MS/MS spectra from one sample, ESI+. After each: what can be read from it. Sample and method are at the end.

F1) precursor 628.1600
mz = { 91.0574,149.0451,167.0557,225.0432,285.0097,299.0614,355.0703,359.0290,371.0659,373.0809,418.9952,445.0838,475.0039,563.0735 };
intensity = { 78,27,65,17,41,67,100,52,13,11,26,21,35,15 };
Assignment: Likely siloxane background ion. Confidence 0.95. It comes off at 715 s.

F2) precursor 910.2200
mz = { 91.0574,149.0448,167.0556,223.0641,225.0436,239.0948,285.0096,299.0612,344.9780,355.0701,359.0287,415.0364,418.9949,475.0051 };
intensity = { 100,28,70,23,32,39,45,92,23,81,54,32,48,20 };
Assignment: Likely siloxane background ion. Confidence 0.95. It comes off at 715 s.

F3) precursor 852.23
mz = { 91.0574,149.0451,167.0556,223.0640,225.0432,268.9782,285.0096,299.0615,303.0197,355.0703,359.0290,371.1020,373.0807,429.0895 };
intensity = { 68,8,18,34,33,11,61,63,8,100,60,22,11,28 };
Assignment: Likely siloxane background ion. Confidence 0.95. It comes off at 711 s.

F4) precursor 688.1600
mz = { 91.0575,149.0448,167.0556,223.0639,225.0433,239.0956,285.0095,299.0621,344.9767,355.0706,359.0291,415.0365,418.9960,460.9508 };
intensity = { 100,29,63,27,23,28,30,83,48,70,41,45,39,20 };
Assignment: Likely siloxane background ion. Confidence 0.95. It comes off at 714 s.

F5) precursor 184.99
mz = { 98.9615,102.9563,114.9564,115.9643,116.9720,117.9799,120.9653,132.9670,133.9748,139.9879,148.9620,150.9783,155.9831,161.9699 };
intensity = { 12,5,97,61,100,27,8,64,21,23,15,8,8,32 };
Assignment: Likely inorganic or metal-containing ion. Confidence 0.80. It comes off at 716 s.

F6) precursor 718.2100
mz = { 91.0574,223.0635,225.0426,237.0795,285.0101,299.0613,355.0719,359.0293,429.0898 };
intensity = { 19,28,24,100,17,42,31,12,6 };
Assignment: Likely siloxane background ion. Confidence 0.95. It comes off at 710 s.

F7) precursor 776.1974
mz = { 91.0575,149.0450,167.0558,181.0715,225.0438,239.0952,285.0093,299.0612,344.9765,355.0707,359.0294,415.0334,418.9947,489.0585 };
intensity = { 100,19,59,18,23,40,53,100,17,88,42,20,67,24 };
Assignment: Likely siloxane background ion. Confidence 0.95. It comes off at 710 s.

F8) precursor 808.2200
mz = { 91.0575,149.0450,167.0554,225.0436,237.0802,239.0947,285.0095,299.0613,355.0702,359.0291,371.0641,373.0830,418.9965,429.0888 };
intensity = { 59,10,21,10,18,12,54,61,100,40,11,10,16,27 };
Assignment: Likely siloxane background ion. Confidence 0.95. It comes off at 711 s.

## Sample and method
Source given for the study: environmental samples
Instrument: Q Exactive
Preparation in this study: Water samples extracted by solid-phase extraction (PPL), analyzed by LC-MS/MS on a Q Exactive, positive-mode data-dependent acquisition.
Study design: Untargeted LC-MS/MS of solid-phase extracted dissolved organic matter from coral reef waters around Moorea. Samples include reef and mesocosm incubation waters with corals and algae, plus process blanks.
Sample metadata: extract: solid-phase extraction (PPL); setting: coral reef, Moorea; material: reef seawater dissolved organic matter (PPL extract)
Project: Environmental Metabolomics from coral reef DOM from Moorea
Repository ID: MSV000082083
